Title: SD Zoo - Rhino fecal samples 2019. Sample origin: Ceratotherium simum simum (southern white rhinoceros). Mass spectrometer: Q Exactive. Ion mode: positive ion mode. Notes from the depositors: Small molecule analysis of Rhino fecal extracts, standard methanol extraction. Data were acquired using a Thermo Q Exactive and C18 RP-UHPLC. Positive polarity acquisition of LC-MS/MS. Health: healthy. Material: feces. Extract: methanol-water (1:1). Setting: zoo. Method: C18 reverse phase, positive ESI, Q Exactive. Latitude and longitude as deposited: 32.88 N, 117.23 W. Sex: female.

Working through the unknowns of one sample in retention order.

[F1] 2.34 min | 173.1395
strong (>30%): 113.1073 [C6H13N2+] 114.0913 [C6H12NO+] 156.1132 [C7H14N3O+] 173.1400 [precursor]
medium (5-30%): 72.0446 [C3H6NO+] 72.0810 [C4H10N+] 115.0870 [C5H11N2O+] 122.0190 131.1183 [C6H15N2O+] 146.0599 148.9767 150.0145
weak (<5%): 56.9651 115.0937 131.0848 132.0035
Result: [M+H]+ of C7H16N4O, probably Acetylagmatine, CC(=O)NCCCCNC(=N)N. Class: Carboxylic acids and derivatives.
Ranked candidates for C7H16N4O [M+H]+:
- Acetylagmatine, CC(=O)NCCCCNC(=N)N 79%
- not listed 21%

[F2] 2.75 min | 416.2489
strong (>30%): 89.0598 [C4H9O2+] 103.0389 [C4H7O3+] 133.0854 [C6H13O3+]
medium (5-30%): 59.0495 [C3H7O+] 84.0806 86.0963 87.0441 [C4H7O2+] 147.0645 [C6H11O4+] 174.0480 228.1183 267.7201 360.2390
weak (<5%): 50.0728
Result: C17H38NO10+; most likely C17H34O10 as [M+NH4]+. No structure assigned.
Ranked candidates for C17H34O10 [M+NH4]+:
- COC(=O)COCCOCCOCCOCCOCCOCCOCCO 37%
- O=C(O)CCOCCOCCOCCOCCOCCOCCOCCO 7%
- not listed 56%

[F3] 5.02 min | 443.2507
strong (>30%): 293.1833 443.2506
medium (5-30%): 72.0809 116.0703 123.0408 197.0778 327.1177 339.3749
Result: Fragments with one fitting formula: 116.0703 C5H10NO2+, 72.0809 C4H10N+.
